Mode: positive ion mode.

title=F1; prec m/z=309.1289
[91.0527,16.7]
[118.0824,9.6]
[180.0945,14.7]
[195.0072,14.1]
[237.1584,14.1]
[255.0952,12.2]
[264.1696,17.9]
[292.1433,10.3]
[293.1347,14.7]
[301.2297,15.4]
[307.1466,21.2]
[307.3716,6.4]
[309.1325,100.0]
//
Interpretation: Ion formula probably C14H22NaO6+. This ion alone may not settle the call. Retention time: 1.1 min.

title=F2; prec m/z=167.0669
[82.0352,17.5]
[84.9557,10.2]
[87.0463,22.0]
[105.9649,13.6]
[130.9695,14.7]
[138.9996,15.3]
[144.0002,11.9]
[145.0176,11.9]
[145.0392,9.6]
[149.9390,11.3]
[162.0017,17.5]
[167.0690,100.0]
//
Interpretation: Ion formula probably C7H12NaO3+. This ion alone may not settle the call. Much of the strong signal is not assigned to this ion. Retention time: 0.9 min.

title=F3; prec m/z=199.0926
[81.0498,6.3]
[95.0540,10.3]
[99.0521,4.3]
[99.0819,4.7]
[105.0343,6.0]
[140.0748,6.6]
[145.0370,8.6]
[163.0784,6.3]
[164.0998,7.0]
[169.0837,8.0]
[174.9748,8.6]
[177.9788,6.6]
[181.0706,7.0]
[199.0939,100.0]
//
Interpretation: Ion formula probably C8H16NaO4+. This ion alone may not settle the call. Retention time: 1.0 min.

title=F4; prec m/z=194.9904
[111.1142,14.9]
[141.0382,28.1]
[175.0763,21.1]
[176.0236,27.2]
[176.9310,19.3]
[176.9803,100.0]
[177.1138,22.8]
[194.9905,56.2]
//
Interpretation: Composition C6H4NaO6+; not identified further. A better scan would help confirm this. Retention time: 1.2 min.

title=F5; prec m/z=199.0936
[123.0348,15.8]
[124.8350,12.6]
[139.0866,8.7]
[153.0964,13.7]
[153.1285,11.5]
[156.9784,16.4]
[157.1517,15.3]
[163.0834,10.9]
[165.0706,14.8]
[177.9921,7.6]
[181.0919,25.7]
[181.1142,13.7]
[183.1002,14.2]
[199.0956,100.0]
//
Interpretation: Composition C8H16NaO4+; not identified further. This ion alone may not settle the call. Retention time: 1.0 min.

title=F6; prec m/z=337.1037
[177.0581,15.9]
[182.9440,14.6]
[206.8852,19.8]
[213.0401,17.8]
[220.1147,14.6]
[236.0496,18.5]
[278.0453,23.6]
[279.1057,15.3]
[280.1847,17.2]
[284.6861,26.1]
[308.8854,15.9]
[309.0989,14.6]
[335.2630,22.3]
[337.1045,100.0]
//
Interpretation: Ion formula probably C18H18NaO5+. This ion alone may not settle the call. Much of the strong signal is not assigned to this ion. Retention time: 0.9 min.

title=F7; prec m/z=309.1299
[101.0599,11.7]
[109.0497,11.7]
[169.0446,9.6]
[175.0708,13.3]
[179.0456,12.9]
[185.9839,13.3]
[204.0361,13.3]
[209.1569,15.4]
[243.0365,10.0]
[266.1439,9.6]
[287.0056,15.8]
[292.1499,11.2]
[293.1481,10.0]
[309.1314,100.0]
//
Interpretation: Composition C14H22NaO6+; not identified further. This ion alone may not settle the call. Retention time: 1.0 min.

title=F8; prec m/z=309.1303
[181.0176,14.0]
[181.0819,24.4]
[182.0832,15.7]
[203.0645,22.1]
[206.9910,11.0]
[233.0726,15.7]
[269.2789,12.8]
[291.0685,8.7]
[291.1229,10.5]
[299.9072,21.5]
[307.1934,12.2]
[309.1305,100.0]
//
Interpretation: Composition C14H22NaO6+; not identified further. This ion alone may not settle the call. Retention time: 1.0 min.

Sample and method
Species: Homo sapiens
MS platform: maXis
Sample metadata: method: reverse phase C18, positive ESI, Maxis Impact II; material: skin swab, upper back; time: Week 6; clinical group: healthy
Title: Lululemon clothes study
